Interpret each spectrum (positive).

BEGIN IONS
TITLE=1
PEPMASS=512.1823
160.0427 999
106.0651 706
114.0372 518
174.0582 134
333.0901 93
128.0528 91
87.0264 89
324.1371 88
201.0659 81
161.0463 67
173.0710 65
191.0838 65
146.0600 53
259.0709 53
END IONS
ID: Low-mass fragments fit 106.0651 C7H8N+. No formula scored well. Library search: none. Retention 10.8 min.

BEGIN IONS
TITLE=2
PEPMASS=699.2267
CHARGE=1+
106.0652 999 C7H8N+
333.0903 757
173.0711 281 C10H9N2O+
160.0428 239 C6H10NO2S+
201.0659 226
259.0711 226
208.1081 162 C10H14N3O2+
146.0601 157 C9H8NO+
213.0661 153
191.0815 142 C10H11N2O2+
87.0264 122 C4H7S+
118.0652 121 C8H8N+
163.0868 118 C9H11N2O+
114.0373 116 C5H8NS+
END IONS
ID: [M+H]+ of C32H38N6O8S2; a weak lead is CC1(C)SC(C(NC(=O)C(N)c2ccccc2)C(=O)NC(C(=O)NC2C(=O)N3C2SC(C)(C)C3C(=O)O)c2ccccc2)NC1C(=O)O or something close to it. Likely class: Peptidomimetics. Retention 9.2 min.
Ranked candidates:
  CC1(C)SC(C(NC(=O)C(N)c2ccccc2)C(=O)NC(C(=O)NC2C(=O)N3C2SC(C)(C)C3C(=O)O)c2ccccc2)NC1C(=O)O as [M+H]+: 0.28
  Ampicillin, CC1(C)SC2C(NC(=O)C(N)c3ccccc3)C(=O)N2C1C(=O)O as [2M+H]+: 0.15
  not listed: 0.57

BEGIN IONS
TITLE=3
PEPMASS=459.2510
333.2423 999 C21H33O3+
160.0428 795
241.1954 571 C18H25+
106.0653 483
114.0374 474
259.2054 343 C18H27O+
98.9843 312 H4O4P+
119.0857 288 C9H11+
161.1329 256 C12H17+
127.0157 244 C2H8O4P+
133.1014 199 C10H13+
107.0856 198 C8H11+
91.0543 191 C7H7+
93.0700 189 C7H9+
END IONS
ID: C23H40O7P+; most likely C23H39O7P as [M+H]+. No structure assigned. Likely class: Glycerophospholipids. Retention 11.9 min.
Ranked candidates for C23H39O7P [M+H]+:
  CCC=CCC=CCC=CCC=CCCCCC(=O)OCC(O)COP(=O)(O)OCC (in silico): 0.15
  CCC=CCC=CCC=CCC=CCCCCC(=O)OC(CO)COP(=O)(O)OCC (in silico): 0.03
  not listed: 0.82

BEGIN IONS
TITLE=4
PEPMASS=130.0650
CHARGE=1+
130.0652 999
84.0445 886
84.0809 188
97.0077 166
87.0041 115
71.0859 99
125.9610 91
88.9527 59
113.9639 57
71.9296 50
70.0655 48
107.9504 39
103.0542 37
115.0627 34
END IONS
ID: Ion formula C9H8N+; adduct and structure open. Possibly formed in the source. Retention 9.0 min.

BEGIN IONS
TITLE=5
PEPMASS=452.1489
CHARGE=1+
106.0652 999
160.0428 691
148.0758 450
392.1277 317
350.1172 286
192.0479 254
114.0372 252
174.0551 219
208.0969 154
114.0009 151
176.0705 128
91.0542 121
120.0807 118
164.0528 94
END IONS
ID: Mass differences fit C2H4O2 to 392.1277. Formula candidates: C20H26N3O7S+, score 0.63. Top candidate: [M+H]+ of C20H25N3O7S. Under C20H26N3O7S+: assigned ions: 392.1277 C18H22N3O5S+, 350.1172 C16H20N3O4S+, 208.0969 C11H14NO3+, 192.0479 C10H10NOS+, 176.0705 C10H10NO2+, 174.0551 C10H8NO2+, 164.0528 C9H10NS+, 160.0428 C6H10NO2S+, 148.0758 C9H10NO+, 120.0807 C8H10N+, 114.0372 C5H8NS+, 114.0009 C4H4NOS+, 106.0652 C7H8N+, 91.0542 C7H7+. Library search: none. Retention 10.1 min.

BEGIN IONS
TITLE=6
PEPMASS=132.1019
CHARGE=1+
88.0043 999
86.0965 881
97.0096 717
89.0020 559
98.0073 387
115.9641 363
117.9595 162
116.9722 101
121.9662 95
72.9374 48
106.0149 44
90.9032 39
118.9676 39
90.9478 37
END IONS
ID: C6H14NO2+; most likely C6H13NO2 as [M+H]+. No structure assigned. Much of the strong signal is not assigned to this ion. Retention 11.4 min.

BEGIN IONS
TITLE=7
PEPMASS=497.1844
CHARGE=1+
324.1342 999 C18H18N3O3+
106.0652 884 C7H8N+
278.1285 418 C17H16N3O+
279.1125 368
222.0916 364
128.0529 350 C6H10NS+
306.1232 335 C18H16N3O2+
190.0976 326 C10H12N3O+
118.0651 264 C8H8N+
194.0965 240
230.0926 214 C12H12N3O2+
91.0543 190 C7H7+
174.0583 180 C7H12NO2S+
348.1345 171 C20H18N3O3+
END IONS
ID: Ion formula probably C25H29N4O5S+. Retention 9.3 min.

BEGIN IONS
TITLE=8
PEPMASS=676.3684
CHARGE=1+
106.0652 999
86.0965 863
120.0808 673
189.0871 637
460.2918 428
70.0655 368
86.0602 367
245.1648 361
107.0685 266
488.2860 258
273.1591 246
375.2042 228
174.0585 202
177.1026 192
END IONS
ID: Low-mass fragments fit 120.0808 C8H10N+, 106.0652 C7H8N+, 86.0965 C5H12N+, 86.0602 C4H8NO+, 70.0655 C4H8N+. Often a marker: 120.0808 (phenylalanine immonium), 86.0965 (leucine or isoleucine immonium), 70.0655 (proline immonium); isomers are possible. No formula scored well. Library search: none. Retention 8.6 min.

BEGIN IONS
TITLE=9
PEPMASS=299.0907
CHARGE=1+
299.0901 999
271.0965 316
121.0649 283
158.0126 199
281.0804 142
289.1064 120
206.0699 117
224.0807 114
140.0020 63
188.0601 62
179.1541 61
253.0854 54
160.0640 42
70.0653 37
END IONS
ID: Mass differences fit H2O to 281.0804, CO to 271.0965, CH2O2 to 253.0854. Low-mass fragments fit 121.0649 C8H9O+, 70.0653 C4H8N+. No formula scored well. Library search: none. Retention 8.7 min.

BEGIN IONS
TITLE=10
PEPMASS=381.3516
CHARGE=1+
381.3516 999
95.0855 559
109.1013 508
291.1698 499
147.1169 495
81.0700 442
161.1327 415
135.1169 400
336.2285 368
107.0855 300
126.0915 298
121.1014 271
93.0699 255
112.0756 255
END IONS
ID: Low-mass fragments fit 161.1327 C12H17+, 147.1169 C11H15+, 135.1169 C10H15+, 126.0915 C7H12NO+, 121.1014 C9H13+, 112.0756 C6H10NO+, 109.1013 C8H13+, 107.0855 C8H11+, 95.0855 C7H11+, 93.0699 C7H9+, 81.0700 C6H9+. No formula scored well. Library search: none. Retention 12.2 min.

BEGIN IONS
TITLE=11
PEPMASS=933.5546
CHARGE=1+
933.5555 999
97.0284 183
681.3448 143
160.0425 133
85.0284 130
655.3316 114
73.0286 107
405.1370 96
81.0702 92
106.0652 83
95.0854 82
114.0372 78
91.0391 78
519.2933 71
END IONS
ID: Low-mass fragments fit 106.0652 C7H8N+, 97.0284 C5H5O2+, 95.0854 C7H11+, 91.0391 C3H7O3+, 85.0284 C4H5O2+, 81.0702 C6H9+, 73.0286 C3H5O2+. No formula scored well. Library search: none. Retention 12.1 min.

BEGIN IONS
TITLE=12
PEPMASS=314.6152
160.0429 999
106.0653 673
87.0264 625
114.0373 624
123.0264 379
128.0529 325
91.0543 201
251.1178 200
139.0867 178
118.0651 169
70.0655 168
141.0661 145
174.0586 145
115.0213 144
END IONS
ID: Low-mass fragments fit 106.0653 C7H8N+, 91.0543 C7H7+, 70.0655 C4H8N+. Often a marker: 91.0543 (benzyl or tropylium), 70.0655 (proline immonium); isomers are possible. No formula scored well. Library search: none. Retention 9.3 min.

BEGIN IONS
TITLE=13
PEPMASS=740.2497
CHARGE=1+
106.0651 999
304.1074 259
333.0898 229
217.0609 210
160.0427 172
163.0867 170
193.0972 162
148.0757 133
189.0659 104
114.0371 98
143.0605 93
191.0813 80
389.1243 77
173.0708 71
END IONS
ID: Low-mass fragments fit 143.0605 C9H7N2+, 106.0651 C7H8N+. No formula scored well. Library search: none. Retention 11.1 min.

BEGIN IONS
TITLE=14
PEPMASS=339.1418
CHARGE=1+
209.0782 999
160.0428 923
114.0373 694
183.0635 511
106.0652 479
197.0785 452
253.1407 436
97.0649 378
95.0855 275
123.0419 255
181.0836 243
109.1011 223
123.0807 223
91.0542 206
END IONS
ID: Mass differences fit C3H2O3 to 253.1407. Low-mass fragments fit 123.0807 C8H11O+, 109.1011 C8H13+, 106.0652 C7H8N+, 97.0649 C6H9O+, 95.0855 C7H11+, 91.0542 C7H7+. Often a marker: 91.0542 (benzyl or tropylium); isomers are possible. No formula scored well. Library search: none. Retention 12.5 min.

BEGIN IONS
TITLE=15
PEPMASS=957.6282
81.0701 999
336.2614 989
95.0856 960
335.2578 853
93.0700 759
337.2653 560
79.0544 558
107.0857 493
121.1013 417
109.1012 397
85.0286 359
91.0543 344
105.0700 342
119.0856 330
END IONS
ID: Low-mass fragments fit 121.1013 C9H13+, 119.0856 C9H11+, 109.1012 C8H13+, 107.0857 C8H11+, 105.0700 C8H9+, 95.0856 C7H11+, 93.0700 C7H9+, 91.0543 C7H7+, 85.0286 C4H5O2+, 81.0701 C6H9+, 79.0544 C6H7+. Often a marker: 91.0543 (benzyl or tropylium); isomers are possible. No formula scored well. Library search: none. Retention 12.7 min.

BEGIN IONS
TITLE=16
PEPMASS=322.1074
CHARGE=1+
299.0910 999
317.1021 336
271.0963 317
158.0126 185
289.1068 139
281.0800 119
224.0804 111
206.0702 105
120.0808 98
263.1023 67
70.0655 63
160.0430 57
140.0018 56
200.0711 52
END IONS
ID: Likely metal adduct ion. Retention 8.7 min.

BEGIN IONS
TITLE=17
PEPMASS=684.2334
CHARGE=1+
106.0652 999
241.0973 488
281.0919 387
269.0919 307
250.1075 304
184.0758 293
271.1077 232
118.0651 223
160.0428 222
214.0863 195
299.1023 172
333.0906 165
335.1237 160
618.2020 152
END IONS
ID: Low-mass fragments fit 118.0651 C8H8N+, 106.0652 C7H8N+. Formula candidates: C40H34N3O8+, score 0.09. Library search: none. Retention 8.9 min.

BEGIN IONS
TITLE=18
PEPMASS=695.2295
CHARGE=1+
268.1419 999 C14H19N3NaO+
617.2526 640 C30H38N6NaO5S+ (loss of CH2O2S)
695.2291 321 C31H40N6NaO7S2+ precursor
539.2740 185
423.1824 182
458.2171 179
294.1207 125
573.2623 99 C29H38N6NaO3S+
197.0680 72 C10H10N2NaO+
372.0997 60
468.1979 51
501.1617 40
651.2414 35
302.1298 34
END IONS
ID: [M+Na]+ of C31H40N6O7S2; a weak lead is CC1(C)SC(CNC(=O)C(NC(=O)C(NC(=O)C(N)c2ccccc2)C2NC(C(=O)O)C(C)(C)S2)c2ccccc2)NC1C(=O)O or something close to it. Likely class: Carboxylic acids and derivatives. Retention 9.3 min.
Ranked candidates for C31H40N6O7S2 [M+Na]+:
  CC1(C)SC(CNC(=O)C(NC(=O)C(NC(=O)C(N)c2ccccc2)C2NC(C(=O)O)C(C)(C)S2)c2ccccc2)NC1C(=O)O: 0.29
  CN(C(=O)C(NC(=O)C(NC(=O)C(N)c1ccccc1)C1NC(C(=O)O)C(C)(C)S1)c1ccccc1)C1NC(C(=O)O)C(C)(C)S1: 0.07
  not listed: 0.64

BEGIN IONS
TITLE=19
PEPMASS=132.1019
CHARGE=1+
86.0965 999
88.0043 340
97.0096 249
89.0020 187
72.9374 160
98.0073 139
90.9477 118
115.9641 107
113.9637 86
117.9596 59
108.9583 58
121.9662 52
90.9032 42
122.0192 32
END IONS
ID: Ion formula C6H14NO2+; adduct and structure open. This scan alone may not settle the call. Much of the strong signal is not assigned to this ion. Retention 9.6 min.

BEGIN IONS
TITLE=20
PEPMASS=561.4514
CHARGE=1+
561.4522 999 C35H61O5+ precursor
95.0856 768 C7H11+
81.0701 751 C6H9+
135.1170 602 C10H15+
121.1013 566 C9H13+
93.0699 535 C7H9+
233.1905 496 C16H25O+
107.0858 453 C8H11+
311.2577 438 C19H35O3+
109.1013 435 C8H13+
79.0543 388 C6H7+
543.4396 345 C35H59O4+ (loss of H2O)
215.1803 338 C16H23+
83.0856 321 C6H11+
END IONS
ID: Ion formula probably C35H61O5+. Retention 12.1 min.

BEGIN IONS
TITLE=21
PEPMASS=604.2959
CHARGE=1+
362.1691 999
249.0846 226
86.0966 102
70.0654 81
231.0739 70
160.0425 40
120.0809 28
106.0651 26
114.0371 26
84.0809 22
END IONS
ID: Low-mass fragments fit 86.0966 C5H12N+, 70.0654 C4H8N+. No formula scored well. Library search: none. Retention 8.7 min.

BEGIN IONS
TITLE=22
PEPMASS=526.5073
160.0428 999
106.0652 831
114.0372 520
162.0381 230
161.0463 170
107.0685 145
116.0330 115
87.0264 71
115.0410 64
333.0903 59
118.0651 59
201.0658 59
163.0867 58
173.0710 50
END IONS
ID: Low-mass fragments fit 118.0651 C8H8N+, 106.0652 C7H8N+. No formula scored well. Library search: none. Retention 9.7 min.

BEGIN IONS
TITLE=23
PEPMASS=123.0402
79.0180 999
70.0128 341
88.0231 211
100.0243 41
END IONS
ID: Reads as magnesium adduct ion (MgC4H7N2O+). Retention 15.5 min.

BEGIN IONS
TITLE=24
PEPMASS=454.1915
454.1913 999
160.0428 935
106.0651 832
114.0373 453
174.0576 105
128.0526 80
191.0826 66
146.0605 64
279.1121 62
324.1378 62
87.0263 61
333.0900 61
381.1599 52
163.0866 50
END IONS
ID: Low-mass fragments fit 106.0651 C7H8N+. No formula scored well. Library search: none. Retention 10.9 min.

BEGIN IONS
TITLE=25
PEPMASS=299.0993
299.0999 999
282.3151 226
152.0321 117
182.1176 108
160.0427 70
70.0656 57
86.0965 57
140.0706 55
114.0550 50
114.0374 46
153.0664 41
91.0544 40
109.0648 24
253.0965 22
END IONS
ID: Low-mass fragments fit 153.0664 C7H9N2O2+, 140.0706 C7H10NO2+, 114.0550 C5H8NO2+, 109.0648 C7H9O+, 91.0544 C7H7+, 86.0965 C5H12N+, 70.0656 C4H8N+. Often a marker: 91.0544 (benzyl or tropylium), 86.0965 (leucine or isoleucine immonium), 70.0656 (proline immonium); isomers are possible. No formula scored well. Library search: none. Retention 9.3 min.

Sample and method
Acquired on: Q Exactive
Method: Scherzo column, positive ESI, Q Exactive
Run type: blank
Data set: Tomato Endophyte Positive Mode
MassIVE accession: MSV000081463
